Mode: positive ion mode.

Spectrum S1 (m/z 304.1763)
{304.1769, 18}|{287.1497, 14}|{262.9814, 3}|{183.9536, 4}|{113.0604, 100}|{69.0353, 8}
Peaks explained: 287.1497 C14H23O6+, 113.0604 C6H9O2+. Tentatively C=C(C)C(=O)OCCOCCOCCOC(=O)C(=C)C or a related isomer (C14H22O6, [M+NH4]+). Likely class: Carboxylic acids and derivatives. tR 13.2 min.
Structure candidates for C14H22O6 [M+NH4]+, most likely first: C=C(C)C(=O)OCCOCCOCCOC(=O)C(=C)C: 47% | not listed: 53%

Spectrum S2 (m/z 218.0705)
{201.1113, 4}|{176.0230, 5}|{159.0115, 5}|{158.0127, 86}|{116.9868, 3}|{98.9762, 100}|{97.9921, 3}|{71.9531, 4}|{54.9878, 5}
Reads as calcium adduct ion (CaC7H16NO4+). tR 17.0 min.

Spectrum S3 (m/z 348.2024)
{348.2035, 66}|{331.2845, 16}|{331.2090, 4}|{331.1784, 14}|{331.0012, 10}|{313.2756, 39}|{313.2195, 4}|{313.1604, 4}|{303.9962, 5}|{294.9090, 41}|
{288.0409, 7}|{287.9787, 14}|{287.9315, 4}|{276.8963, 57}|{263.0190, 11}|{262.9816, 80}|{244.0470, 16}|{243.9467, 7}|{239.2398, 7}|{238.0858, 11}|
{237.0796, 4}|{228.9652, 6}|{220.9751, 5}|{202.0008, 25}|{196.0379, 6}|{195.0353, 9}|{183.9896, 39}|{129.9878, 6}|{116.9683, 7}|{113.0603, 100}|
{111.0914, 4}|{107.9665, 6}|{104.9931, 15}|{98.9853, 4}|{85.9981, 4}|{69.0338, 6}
Fragments: 331.1784 C16H27O7+, 113.0603 C6H9O2+, 69.0338 C4H5O+. Tentatively Tetraethylene glycol dimethacrylate, C=C(C)C(=O)OCCOCCOCCOCCOC(=O)C(=C)C or a related isomer (C16H26O7, [M+NH4]+). Some main peaks are unassigned, so the spectrum may be mixed. tR 17.3 min.

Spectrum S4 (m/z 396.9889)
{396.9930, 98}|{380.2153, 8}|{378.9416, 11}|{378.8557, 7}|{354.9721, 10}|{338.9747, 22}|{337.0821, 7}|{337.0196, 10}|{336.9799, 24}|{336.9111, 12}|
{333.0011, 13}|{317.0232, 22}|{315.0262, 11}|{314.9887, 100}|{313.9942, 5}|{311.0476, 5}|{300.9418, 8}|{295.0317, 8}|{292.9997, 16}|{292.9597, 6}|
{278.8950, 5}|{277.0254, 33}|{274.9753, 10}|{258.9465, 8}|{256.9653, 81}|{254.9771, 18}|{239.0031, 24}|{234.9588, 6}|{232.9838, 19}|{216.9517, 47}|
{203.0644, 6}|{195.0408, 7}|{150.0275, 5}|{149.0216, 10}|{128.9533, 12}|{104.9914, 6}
Reads as inorganic or metal-containing ion. tR 17.8 min.

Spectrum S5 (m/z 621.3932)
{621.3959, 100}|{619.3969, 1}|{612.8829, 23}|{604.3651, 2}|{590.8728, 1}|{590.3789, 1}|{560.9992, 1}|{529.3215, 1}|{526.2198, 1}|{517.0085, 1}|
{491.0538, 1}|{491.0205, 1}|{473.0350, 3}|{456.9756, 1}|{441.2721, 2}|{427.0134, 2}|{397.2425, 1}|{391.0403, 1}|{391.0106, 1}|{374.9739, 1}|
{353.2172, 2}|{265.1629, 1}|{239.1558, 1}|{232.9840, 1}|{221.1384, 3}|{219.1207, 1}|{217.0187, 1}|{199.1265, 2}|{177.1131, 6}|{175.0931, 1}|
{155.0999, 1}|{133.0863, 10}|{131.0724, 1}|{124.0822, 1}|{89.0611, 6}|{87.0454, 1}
Mass differences fit NH3 to 604.3651. Fragments with one fitting formula: 89.0611 C4H9O2+. tR 17.8 min.

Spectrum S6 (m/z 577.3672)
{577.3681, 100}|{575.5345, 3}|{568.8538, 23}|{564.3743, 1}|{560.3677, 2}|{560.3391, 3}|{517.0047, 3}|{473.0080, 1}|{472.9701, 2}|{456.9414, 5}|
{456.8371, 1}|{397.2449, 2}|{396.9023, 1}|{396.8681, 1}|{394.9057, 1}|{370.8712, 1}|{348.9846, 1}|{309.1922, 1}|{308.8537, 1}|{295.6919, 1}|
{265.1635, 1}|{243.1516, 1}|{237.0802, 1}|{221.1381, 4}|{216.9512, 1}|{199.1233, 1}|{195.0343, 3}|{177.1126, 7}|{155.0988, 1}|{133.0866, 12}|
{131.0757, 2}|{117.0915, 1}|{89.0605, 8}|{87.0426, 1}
Mass differences fit NH3 to 560.3391. Fragments with one fitting formula: 89.0605 C4H9O2+. tR 18.0 min.

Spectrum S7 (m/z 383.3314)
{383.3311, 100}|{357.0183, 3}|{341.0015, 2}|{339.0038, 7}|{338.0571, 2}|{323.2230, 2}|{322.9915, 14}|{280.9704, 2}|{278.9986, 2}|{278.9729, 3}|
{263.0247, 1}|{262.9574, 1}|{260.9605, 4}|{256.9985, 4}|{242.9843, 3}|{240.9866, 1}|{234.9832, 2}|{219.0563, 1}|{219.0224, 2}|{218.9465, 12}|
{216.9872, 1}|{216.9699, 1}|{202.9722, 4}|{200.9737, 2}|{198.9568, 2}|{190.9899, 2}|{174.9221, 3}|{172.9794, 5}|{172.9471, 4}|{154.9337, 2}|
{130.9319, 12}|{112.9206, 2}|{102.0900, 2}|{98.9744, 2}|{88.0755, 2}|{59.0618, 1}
Fragments with one fitting formula: 88.0755 C4H10NO+, 59.0618 C2H7N2+. tR 19.2 min.

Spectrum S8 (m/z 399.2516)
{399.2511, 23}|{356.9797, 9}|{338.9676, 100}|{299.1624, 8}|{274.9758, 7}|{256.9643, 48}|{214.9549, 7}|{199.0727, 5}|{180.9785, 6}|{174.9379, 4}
Tentative composition C18H40O7P+. Some main peaks are unassigned, so the spectrum may be mixed. tR 19.2 min.

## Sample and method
Organism: Homo sapiens
This injection: method: positive mode QTOF; strain: HepG2; material: cultured liver cells
Study: Metabolomics Workbench ST000665 - GNPS - Nonalcoholic fatty liver disease (NAFLD) Studies
